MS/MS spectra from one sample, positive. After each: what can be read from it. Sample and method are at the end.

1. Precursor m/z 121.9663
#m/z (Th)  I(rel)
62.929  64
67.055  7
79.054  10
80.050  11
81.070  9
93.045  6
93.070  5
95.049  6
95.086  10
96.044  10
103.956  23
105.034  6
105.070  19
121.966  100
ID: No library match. No formula scored well. Precursor loses H2O to 103.956. Eluted at 0.1 min.

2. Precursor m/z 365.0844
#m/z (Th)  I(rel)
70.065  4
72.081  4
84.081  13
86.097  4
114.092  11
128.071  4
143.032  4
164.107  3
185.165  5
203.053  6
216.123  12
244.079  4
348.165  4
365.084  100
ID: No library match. Ranked ion formulas (unconfirmed): C13H21N2O6S2+ 0.23. Small ions: 164.107 C10H14NO+, 128.071 C6H10NO2+, 114.092 C6H12NO+, 86.097 C5H12N+, 84.081 C5H10N+, 72.081 C4H10N+, 70.065 C4H8N+. Often a marker: 86.097 (leucine or isoleucine immonium), 84.081 (lysine or pipecolate immonium), 70.065 (proline immonium); isomers are possible. Eluted at 0.3 min.

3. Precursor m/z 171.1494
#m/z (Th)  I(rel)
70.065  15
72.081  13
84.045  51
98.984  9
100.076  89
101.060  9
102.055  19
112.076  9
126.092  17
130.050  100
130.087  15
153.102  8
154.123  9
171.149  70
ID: Composition C9H19N2O+; not identified further. Estimated probability 0.98. Eluted at 0.3 min.
Annotated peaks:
- m/z 70.065 C4H8N+ loss of C5H11NO
- m/z 72.081 C4H10N+ loss of C5H9NO
- m/z 84.045 C4H6NO+ loss of C5H13N
- m/z 100.076 C5H10NO+ loss of C4H9N
- m/z 112.076 C6H10NO+ loss of C3H9N
- m/z 126.092 C7H12NO+ loss of C2H7N
- m/z 154.123 C9H16NO+ loss of NH3
- m/z 171.149 C9H19N2O+ precursor

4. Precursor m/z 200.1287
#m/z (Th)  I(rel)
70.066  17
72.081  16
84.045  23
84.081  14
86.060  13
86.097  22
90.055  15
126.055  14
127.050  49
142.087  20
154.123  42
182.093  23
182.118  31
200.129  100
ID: Composition C10H18NO3+; not identified further. Estimated probability 0.93. Eluted at 0.4 min.
Annotated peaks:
- m/z 70.066 C4H8N+ loss of C6H10O3
- m/z 72.081 C4H10N+ loss of C6H8O3
- m/z 84.045 C4H6NO+ loss of C6H12O2
- m/z 84.081 C5H10N+ loss of C5H8O3
- m/z 86.060 C4H8NO+ loss of C6H10O2
- m/z 86.097 C5H12N+ loss of C5H6O3
- m/z 90.055 C3H8NO2+ loss of C7H10O
- m/z 126.055 C6H8NO2+ loss of C4H10O
- m/z 142.087 C7H12NO2+ loss of C3H6O
- m/z 154.123 C9H16NO+ loss of CH2O2
- m/z 182.118 C10H16NO2+ loss of H2O
- m/z 200.129 C10H18NO3+ precursor

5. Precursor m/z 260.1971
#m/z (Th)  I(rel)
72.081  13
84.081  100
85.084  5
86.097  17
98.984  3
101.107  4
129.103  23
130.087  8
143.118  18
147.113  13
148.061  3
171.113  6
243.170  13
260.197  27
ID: [M+H]+ of C12H25N3O3; a weak lead is H-Lys-Leu-OH, CC(C)CC(NC(=O)C(N)CCCCN)C(=O)O or something close to it. Class: Carboxylic acids and derivatives. Estimated probability 0.56. Eluted at 0.4 min.
Annotated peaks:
- m/z 72.081 C4H10N+ loss of C8H16N2O3
- m/z 84.081 C5H10N+ loss of C7H16N2O3
- m/z 86.097 C5H12N+ loss of C7H14N2O3
- m/z 101.107 C5H13N2+ loss of C7H13NO3
- m/z 129.103 C6H13N2O+ loss of C6H13NO2
- m/z 130.087 C6H12NO2+ loss of C6H14N2O
- m/z 143.118 C7H15N2O+ loss of C5H11NO2
- m/z 147.113 C6H15N2O2+ loss of C6H11NO
- m/z 171.113 C8H15N2O2+ loss of C4H11NO
- m/z 243.170 C12H23N2O3+ loss of NH3
- m/z 260.197 C12H26N3O3+ precursor
Chance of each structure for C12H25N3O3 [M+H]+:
- H-Lys-Leu-OH, CC(C)CC(NC(=O)C(N)CCCCN)C(=O)O 0.56
- Lysyl-Isoleucine, CCC(C)C(NC(=O)C(N)CCCCN)C(=O)O 0.04
- other 0.40

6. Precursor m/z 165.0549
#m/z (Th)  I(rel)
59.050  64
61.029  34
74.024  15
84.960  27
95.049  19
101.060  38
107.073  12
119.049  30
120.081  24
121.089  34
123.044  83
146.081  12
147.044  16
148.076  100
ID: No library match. No formula scored well. Precursor loses H2O to 147.044, C2H2O to 123.044, CH2O2 to 119.049. Small ions: 123.044 C7H7O2+, 101.060 C5H9O2+, 95.049 C6H7O+, 59.050 C3H7O+. Eluted at 0.4 min.

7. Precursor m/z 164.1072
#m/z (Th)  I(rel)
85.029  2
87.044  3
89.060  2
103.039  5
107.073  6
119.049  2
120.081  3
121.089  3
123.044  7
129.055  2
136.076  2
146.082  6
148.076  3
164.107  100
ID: Ion C10H14NO+, likely [M+H]+ of C10H13NO; structure open. Estimated probability 0.93. Eluted at 0.4 min.
Annotated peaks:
- m/z 107.073 C7H9N+•
- m/z 119.049 C8H7O+ loss of C2H7N
- m/z 120.081 C8H10N+ loss of C2H4O
- m/z 121.089 C8H11N+•
- m/z 136.076 C8H10NO+ loss of C2H4
- m/z 148.076 C9H10NO+ loss of CH4
- m/z 164.107 C10H14NO+ precursor

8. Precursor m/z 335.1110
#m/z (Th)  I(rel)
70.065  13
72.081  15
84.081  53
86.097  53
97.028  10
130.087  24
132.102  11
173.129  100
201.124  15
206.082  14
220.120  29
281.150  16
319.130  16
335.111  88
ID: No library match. No formula scored well. Small ions: 173.129 C8H17N2O2+, 132.102 C6H14NO2+, 130.087 C6H12NO2+, 97.028 C5H5O2+, 86.097 C5H12N+, 84.081 C5H10N+, 72.081 C4H10N+, 70.065 C4H8N+. Often a marker: 86.097 (leucine or isoleucine immonium), 84.081 (lysine or pipecolate immonium); isomers are possible. Eluted at 0.4 min.

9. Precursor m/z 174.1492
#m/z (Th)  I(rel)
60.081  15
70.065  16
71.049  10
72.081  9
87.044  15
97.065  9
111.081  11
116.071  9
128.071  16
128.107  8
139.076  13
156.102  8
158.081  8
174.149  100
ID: Composition C9H20NO2+; not identified further. Estimated probability 1.00. Eluted at 0.4 min.
Annotated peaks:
- m/z 60.081 C3H10N+ loss of C6H10O2
- m/z 70.065 C4H8N+ loss of C5H12O2
- m/z 71.049 C4H7O+ loss of C5H13NO
- m/z 72.081 C4H10N+ loss of C5H10O2
- m/z 87.044 C4H7O2+ loss of C5H13N
- m/z 97.065 C6H9O+ loss of C3H11NO
- m/z 111.081 C7H11O+ loss of C2H9NO
- m/z 116.071 C5H10NO2+ loss of C4H10
- m/z 128.107 C7H14NO+ loss of C2H6O
- m/z 174.149 C9H20NO2+ precursor

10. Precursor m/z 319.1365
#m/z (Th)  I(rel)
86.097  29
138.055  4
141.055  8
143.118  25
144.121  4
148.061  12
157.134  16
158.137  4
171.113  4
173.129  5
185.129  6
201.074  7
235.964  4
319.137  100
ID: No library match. Ranked ion formulas (unconfirmed): C10H19N6O6+ 0.16. Small ions: 173.129 C8H17N2O2+, 157.134 C8H17N2O+, 143.118 C7H15N2O+, 141.055 C7H9O3+, 138.055 C7H8NO2+, 86.097 C5H12N+. Often a marker: 86.097 (leucine or isoleucine immonium); isomers are possible. Eluted at 0.5 min.

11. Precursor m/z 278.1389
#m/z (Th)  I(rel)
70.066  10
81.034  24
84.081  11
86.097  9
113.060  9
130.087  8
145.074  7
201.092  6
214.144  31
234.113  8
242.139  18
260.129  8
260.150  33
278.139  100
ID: Ion formula probably C15H20NO4+. Estimated probability 0.56. Eluted at 0.5 min.
Annotated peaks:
- m/z 70.066 C4H8N+
- m/z 81.034 C5H5O+ loss of C10H15NO3
- m/z 84.081 C5H10N+ loss of C10H10O4
- m/z 86.097 C5H12N+ loss of C10H8O4
- m/z 113.060 C6H9O2+ loss of C9H11NO2
- m/z 130.087 C6H12NO2+ loss of C9H8O2
- m/z 201.092 C13H13O2+ loss of C2H7NO2
- m/z 234.113 C13H16NO3+ loss of C2H4O
- m/z 260.129 C15H18NO3+ loss of H2O
- m/z 278.139 C15H20NO4+ precursor

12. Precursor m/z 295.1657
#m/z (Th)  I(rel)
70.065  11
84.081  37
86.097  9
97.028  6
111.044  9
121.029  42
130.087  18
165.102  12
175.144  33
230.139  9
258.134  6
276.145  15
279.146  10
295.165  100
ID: Ion C15H23N2O4+, likely [M+H]+ of C15H22N2O4; structure open. A better scan would help confirm this. Estimated probability 0.73. Eluted at 0.5 min.
Annotated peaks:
- m/z 70.065 C4H8N+
- m/z 84.081 C5H10N+
- m/z 86.097 C5H12N+
- m/z 97.028 C5H5O2+ loss of C10H18N2O2
- m/z 111.044 C6H7O2+ loss of C9H16N2O2
- m/z 121.029 C7H5O2+ loss of C8H18N2O2
- m/z 130.087 C6H12NO2+ loss of C9H11NO2
- m/z 165.102 C9H13N2O+ loss of C6H10O3
- m/z 175.144 C8H19N2O2+ loss of C7H4O2
- m/z 230.139 C11H20NO4+ loss of C4H3N
- m/z 279.146 C15H21NO4+•
- m/z 295.165 C15H23N2O4+ precursor

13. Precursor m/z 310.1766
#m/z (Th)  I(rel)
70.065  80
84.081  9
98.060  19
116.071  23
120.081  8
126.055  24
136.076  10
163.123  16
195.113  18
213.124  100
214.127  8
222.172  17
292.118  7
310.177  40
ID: [M+H]+ of C15H23N3O4; probably Pro-Pro-Pro, O=C(O)C1CCCN1C(=O)C1CCCN1C(=O)C1CCCN1 or a near isomer. Class: Polypeptides. Estimated probability 0.72. Eluted at 0.6 min.
Annotated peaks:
- m/z 70.065 C4H8N+
- m/z 84.081 C5H10N+
- m/z 98.060 C5H8NO+
- m/z 116.071 C5H10NO2+ loss of C10H14N2O2
- m/z 120.081 C8H10N+ loss of C7H14N2O4
- m/z 126.055 C6H8NO2+ loss of C9H16N2O2
- m/z 136.076 C8H10NO+ loss of C7H14N2O3
- m/z 163.123 C10H15N2+ loss of C5H9NO4
- m/z 195.113 C10H15N2O2+ loss of C5H9NO2
- m/z 213.124 C10H17N2O3+ loss of C5H7NO
- m/z 310.177 C15H24N3O4+ precursor
Chance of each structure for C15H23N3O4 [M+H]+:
- Pro-Pro-Pro, O=C(O)C1CCCN1C(=O)C1CCCN1C(=O)C1CCCN1 0.72
- other 0.28

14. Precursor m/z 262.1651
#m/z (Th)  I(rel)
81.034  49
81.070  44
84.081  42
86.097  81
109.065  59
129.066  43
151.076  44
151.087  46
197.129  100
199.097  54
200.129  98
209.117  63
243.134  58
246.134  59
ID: Ion C12H24NO5+, likely [M+H]+ of C12H23NO5; structure open. A better scan would help confirm this. Estimated probability 0.75. Eluted at 0.7 min.
Annotated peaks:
- m/z 81.034 C5H5O+ loss of C7H19NO4
- m/z 81.070 C6H9+ loss of C6H15NO5
- m/z 84.081 C5H10N+ loss of C7H14O5
- m/z 86.097 C5H12N+ loss of C7H12O5
- m/z 109.065 C7H9O+ loss of C5H15NO4
- m/z 151.076 C9H11O2+ loss of C3H13NO3
- m/z 199.097 C10H15O4+ loss of C2H9NO
- m/z 200.129 C10H18NO3+ loss of C2H6O2
- m/z 209.117 C12H17O3+ loss of 2 H2O + NH3
- m/z 246.134 C11H20NO5+ loss of CH4

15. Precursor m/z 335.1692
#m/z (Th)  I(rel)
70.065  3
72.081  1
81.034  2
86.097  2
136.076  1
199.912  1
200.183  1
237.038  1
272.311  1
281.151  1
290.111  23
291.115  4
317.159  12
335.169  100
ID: Ion formula probably C14H24N4NaO4+. Estimated probability 0.81. Eluted at 0.7 min.
Annotated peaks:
- m/z 70.065 C4H8N+
- m/z 72.081 C4H10N+
- m/z 81.034 C5H5O+
- m/z 86.097 C5H12N+
- m/z 136.076 C8H10NO+ loss of C6H14N3NaO3
- m/z 281.151 C14H21N2O4+ loss of H3N2Na
- m/z 290.111 C12H17N3NaO4+ loss of C2H7N
- m/z 317.159 C14H22N4NaO3+ loss of H2O
- m/z 335.169 C14H24N4NaO4+ precursor

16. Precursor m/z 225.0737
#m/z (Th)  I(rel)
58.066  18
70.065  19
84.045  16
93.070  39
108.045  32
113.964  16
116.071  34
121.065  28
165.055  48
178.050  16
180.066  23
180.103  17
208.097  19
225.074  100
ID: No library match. No formula scored well. Small ions: 116.071 C5H10NO2+, 108.045 C6H6NO+, 93.070 C7H9+, 84.045 C4H6NO+, 70.065 C4H8N+, 58.066 C3H8N+. Often a marker: 84.045 (glutamate or glutamine fragment), 70.065 (proline immonium); isomers are possible. Eluted at 0.7 min.

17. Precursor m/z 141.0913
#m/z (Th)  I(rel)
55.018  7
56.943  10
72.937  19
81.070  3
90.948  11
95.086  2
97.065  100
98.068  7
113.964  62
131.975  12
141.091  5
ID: Composition C8H13O2+; not identified further. Some main peaks are unassigned, so the spectrum may be mixed. Eluted at 0.7 min.

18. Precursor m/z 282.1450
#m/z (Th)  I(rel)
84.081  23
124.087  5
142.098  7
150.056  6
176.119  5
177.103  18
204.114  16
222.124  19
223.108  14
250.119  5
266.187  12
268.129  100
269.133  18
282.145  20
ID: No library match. Ranked ion formulas (unconfirmed): C13H20N3O4+ 0.36. Precursor loses C2H4O2 to 222.124. Small ions: 142.098 C6H12N3O+, 124.087 C6H10N3+, 84.081 C5H10N+. Often a marker: 84.081 (lysine or pipecolate immonium); isomers are possible. Eluted at 0.8 min.

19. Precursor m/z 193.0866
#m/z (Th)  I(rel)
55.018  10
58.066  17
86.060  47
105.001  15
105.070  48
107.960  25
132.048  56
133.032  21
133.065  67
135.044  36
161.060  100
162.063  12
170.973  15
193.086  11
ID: Composition C11H13O3+; not identified further. Estimated probability 0.99. Eluted at 0.8 min.
Annotated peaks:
- m/z 55.018 C3H3O+ loss of C8H10O2
- m/z 105.070 C8H9+ loss of C3H4O3
- m/z 133.065 C9H9O+ loss of C2H4O2
- m/z 135.044 C8H7O2+ loss of C3H6O
- m/z 161.060 C10H9O2+ loss of CH4O
- m/z 193.086 C11H13O3+ precursor
Chance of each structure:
- Sinapyl alcohol, COc1cc(C=CCO)cc(OC)c1O as [M+H-H2O]+ 0.25
- methyl 4-methoxycinnamate, COC(=O)C=Cc1ccc(OC)cc1 as [M+H]+ 0.05
- other 0.70

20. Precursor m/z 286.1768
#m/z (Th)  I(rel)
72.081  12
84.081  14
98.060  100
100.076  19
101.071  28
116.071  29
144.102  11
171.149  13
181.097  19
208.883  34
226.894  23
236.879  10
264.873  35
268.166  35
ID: Ion formula probably C13H24N3O4+. Estimated probability 0.86. Eluted at 0.9 min.
Annotated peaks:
- m/z 72.081 C4H10N+
- m/z 84.081 C5H10N+
- m/z 98.060 C5H8NO+ loss of C8H16N2O3
- m/z 100.076 C5H10NO+ loss of C8H14N2O3
- m/z 101.071 C4H9N2O+ loss of C9H15NO3
- m/z 116.071 C5H10NO2+ loss of C8H14N2O2
- m/z 144.102 C7H14NO2+ loss of C6H10N2O2
- m/z 171.149 C9H19N2O+ loss of C4H5NO3
- m/z 181.097 C9H13N2O2+ loss of C4H11NO2
- m/z 268.166 C13H22N3O3+ loss of H2O

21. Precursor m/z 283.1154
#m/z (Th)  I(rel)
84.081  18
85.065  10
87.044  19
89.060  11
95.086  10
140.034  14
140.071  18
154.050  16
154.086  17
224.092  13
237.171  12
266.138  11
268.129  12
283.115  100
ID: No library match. No formula scored well. Small ions: 154.086 C8H12NO2+, 140.071 C7H10NO2+, 95.086 C7H11+, 89.060 C4H9O2+, 87.044 C4H7O2+, 85.065 C5H9O+, 84.081 C5H10N+. Often a marker: 89.060 (polyethylene glycol unit), 84.081 (lysine or pipecolate immonium); isomers are possible. Eluted at 0.9 min.

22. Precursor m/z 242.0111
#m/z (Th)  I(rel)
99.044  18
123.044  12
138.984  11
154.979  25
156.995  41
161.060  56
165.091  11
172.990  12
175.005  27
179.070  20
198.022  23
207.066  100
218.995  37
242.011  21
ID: Probably not a sample metabolite as such: iron adduct ion, FeC8H12NO4+. Estimated probability 0.56. Eluted at 0.9 min.

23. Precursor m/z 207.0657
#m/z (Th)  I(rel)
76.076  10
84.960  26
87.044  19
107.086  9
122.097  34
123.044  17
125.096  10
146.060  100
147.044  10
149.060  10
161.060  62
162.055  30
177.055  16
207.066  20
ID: Ion formula probably C11H11O4+. Eluted at 0.9 min.

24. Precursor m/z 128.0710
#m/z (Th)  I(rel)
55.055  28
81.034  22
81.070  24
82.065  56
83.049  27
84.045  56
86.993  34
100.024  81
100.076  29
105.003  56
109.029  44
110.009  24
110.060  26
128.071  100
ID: Composition C6H10NO2+; not identified further. Eluted at 0.9 min.

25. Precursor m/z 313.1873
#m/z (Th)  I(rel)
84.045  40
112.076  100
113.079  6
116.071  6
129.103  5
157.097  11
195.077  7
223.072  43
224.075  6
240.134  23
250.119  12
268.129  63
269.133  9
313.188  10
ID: Ion C14H25N4O4+, likely [M+H]+ of C14H24N4O4; structure open. Estimated probability 0.77. Eluted at 1.0 min.
Annotated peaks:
- m/z 84.045 C4H6NO+
- m/z 112.076 C6H10NO+
- m/z 116.071 C5H10NO2+ loss of C9H15N3O2
- m/z 129.103 C6H13N2O+ loss of C8H12N2O3
- m/z 157.097 C7H13N2O2+ loss of C7H12N2O2
- m/z 195.077 C9H11N2O3+ loss of C5H14N2O
- m/z 240.134 C11H18N3O3+ loss of C3H7NO
- m/z 250.119 C12H16N3O3+ loss of C2H9NO
- m/z 268.129 C12H18N3O4+ loss of C2H7N
- m/z 313.188 C14H25N4O4+ precursor
Chance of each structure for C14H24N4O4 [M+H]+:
- CCNC(=O)CCC1NC(=O)C(CCC(=O)NCC)NC1=O 0.26
- other 0.74

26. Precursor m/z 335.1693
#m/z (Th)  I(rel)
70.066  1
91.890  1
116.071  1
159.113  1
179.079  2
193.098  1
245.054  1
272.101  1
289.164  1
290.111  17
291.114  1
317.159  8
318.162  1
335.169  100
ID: Ion formula probably C14H24N4NaO4+. Estimated probability 0.81. Eluted at 1.0 min.
Annotated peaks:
- m/z 116.071 C5H10NO2+
- m/z 159.113 C7H15N2O2+ loss of C7H9N2NaO2
- m/z 179.079 C7H12N2NaO2+ loss of C7H12N2O2
- m/z 289.164 C13H22N4NaO2+ loss of CH2O2
- m/z 290.111 C12H17N3NaO4+ loss of C2H7N
- m/z 317.159 C14H22N4NaO3+ loss of H2O
- m/z 335.169 C14H24N4NaO4+ precursor

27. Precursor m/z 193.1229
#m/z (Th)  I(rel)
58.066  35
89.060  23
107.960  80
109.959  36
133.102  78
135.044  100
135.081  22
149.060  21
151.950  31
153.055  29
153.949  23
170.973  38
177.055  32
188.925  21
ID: Ion C12H17O2+, likely [M+H]+ of C12H16O2; structure open. Eluted at 1.1 min.

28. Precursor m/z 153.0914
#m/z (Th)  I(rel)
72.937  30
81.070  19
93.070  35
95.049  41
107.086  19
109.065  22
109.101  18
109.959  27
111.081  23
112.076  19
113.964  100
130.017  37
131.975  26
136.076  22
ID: Ion C9H13O2+, likely [M+H]+ of C9H12O2; structure open. Eluted at 1.2 min.

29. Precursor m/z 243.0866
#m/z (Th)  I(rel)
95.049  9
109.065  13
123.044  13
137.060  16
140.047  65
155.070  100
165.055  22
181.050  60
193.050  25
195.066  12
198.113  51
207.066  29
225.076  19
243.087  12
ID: [M+H]+ of C11H14O6; a weak lead is 2,3-dihydroxy-1-(4-hydroxy-3,5-dimethoxyphenyl)propan-1-one, COc1cc(C(=O)C(O)CO)cc(OC)c1O or something close to it. Class: Organooxygen compounds. Estimated probability 0.51. Eluted at 1.4 min.
Annotated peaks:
- m/z 95.049 C6H7O+ loss of C5H8O5
- m/z 109.065 C7H9O+ loss of C4H6O5
- m/z 123.044 C7H7O2+ loss of C4H8O4
- m/z 137.060 C8H9O2+ loss of C3H6O4
- m/z 140.047 C7H8O3+•
- m/z 155.070 C8H11O3+ loss of C3H4O3
- m/z 165.055 C9H9O3+ loss of C2H6O3
- m/z 181.050 C9H9O4+ loss of C2H6O2
- m/z 193.050 C10H9O4+ loss of CH6O2
- m/z 195.066 C10H11O4+ loss of CH4O2
- m/z 207.066 C11H11O4+ loss of 2 H2O
- m/z 225.076 C11H13O5+ loss of H2O
- m/z 243.087 C11H15O6+ precursor
Chance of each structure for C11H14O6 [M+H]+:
- 2,3-dihydroxy-1-(4-hydroxy-3,5-dimethoxyphenyl)propan-1-one, COc1cc(C(=O)C(O)CO)cc(OC)c1O 0.42
- other 0.58

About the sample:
Organism: Homo sapiens
Acquired on: Q Exactive
Study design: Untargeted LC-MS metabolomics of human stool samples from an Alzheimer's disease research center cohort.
Sample metadata: material: stool
Project: U19 Stanford ADRC Samples
Keywords: metabolomics, stool samples
